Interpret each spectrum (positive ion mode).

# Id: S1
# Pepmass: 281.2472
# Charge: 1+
81.071	60% "C6H9+"
83.086	99% "C6H11+"
85.103	22% "C6H13+"
89.061	24%
93.071	27% "C7H9+"
95.087	84% "C7H11+"
97.102	100% "C7H13+"
107.087	26%
109.103	59%
111.117	53% "C8H15+"
121.101	36% "C9H13+"
123.118	25% "C9H15+"
133.103	26%
135.119	32%
137.134	25%
147.119	31%
149.134	34%
161.134	29%
219.076	47%
245.230	40%
247.246	26%
263.241	39%
$$$$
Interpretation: Ion formula C18H33O2+; adduct and structure open. Class: Fatty Acyls. This scan alone may not settle the call. RT 383 s.

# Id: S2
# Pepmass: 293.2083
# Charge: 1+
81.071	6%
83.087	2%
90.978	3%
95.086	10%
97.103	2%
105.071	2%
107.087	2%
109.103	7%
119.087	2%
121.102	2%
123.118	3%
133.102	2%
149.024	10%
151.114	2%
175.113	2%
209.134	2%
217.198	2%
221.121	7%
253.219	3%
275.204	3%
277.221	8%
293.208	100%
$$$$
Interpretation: Ion formula C16H30NaO3+; adduct and structure open. Another ion of the same compound would help confirm this. RT 384 s.

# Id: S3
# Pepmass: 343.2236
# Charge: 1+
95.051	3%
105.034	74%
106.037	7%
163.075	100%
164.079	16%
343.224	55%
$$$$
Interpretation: Candidate ion formulas, none certain: C17H31N2O5+ (score 0.18, explains 91%). RT 384 s.

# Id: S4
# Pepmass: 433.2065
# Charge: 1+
83.050	7% "C5H7O+"
101.060	2%
111.044	14% "C6H7O2+"
127.075	4% "C7H11O2+"
129.055	5% "C6H9O3+"
155.070	100% "C8H11O3+"
156.074	10%
173.081	22% "C8H13O4+"
174.084	2%
199.097	2%
217.107	15% "C10H17O5+"
345.154	2%
389.180	9% "C18H29O9+ loss of C2H4O"
390.184	2%
433.207	39% "C20H33O10+ precursor"
$$$$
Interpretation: Tentatively 1,4,7,14,17,20-hexaoxacyclohexacosane-8,13,21,26-tetrone, O=C1CCCCC(=O)OCCOCCOC(=O)CCCCC(=O)OCCOCCO1 (C20H32O10, [M+H]+). Class: Carboxylic acids and derivatives. RT 385 s.
Chance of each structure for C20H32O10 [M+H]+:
- 1,4,7,14,17,20-hexaoxacyclohexacosane-8,13,21,26-tetrone, O=C1CCCCC(=O)OCCOCCOC(=O)CCCCC(=O)OCCOCCO1 (67%)
- other (33%)

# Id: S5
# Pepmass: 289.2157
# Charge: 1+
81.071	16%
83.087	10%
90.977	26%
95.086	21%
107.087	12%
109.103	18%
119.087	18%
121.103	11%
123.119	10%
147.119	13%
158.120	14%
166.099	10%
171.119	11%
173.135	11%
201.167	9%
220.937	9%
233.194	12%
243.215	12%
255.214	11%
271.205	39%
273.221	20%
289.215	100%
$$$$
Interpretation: Tentative composition C19H29O2+. RT 385 s.

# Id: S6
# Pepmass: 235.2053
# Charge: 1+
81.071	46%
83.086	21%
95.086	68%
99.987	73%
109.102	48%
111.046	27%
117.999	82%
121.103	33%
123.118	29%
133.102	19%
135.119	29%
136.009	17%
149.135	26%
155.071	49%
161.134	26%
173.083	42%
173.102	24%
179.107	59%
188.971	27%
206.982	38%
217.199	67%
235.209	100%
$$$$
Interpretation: Tentative composition C16H27O+. RT 385 s.

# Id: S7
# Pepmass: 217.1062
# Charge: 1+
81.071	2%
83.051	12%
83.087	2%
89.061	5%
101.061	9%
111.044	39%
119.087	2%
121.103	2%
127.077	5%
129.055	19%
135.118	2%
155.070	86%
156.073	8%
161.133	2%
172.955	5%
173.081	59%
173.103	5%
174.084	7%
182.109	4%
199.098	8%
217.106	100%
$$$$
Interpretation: Candidate ion formulas, none certain: C10H17O5+ (score 0.80, explains 64%). The first would be C10H16O5 as [M+H]+. If C10H17O5+: main product ions: 199.098 C10H15O4+, 173.081 C8H13O4+, 155.070 C8H11O3+, 129.055 C6H9O3+, 111.044 C6H7O2+, 89.061 C4H9O2+. RT 386 s.

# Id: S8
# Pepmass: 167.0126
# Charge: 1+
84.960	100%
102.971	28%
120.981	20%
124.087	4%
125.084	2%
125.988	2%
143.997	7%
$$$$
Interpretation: Likely inorganic or metal-containing ion. RT 386 s.

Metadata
Acquired on: Q Exactive
Study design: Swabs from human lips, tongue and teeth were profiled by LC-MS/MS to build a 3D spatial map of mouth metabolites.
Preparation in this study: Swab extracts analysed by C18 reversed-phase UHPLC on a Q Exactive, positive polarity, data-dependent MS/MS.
Run type: standard
Method: C18 RP-UHPLC, Q Exactive, positive mode
Title: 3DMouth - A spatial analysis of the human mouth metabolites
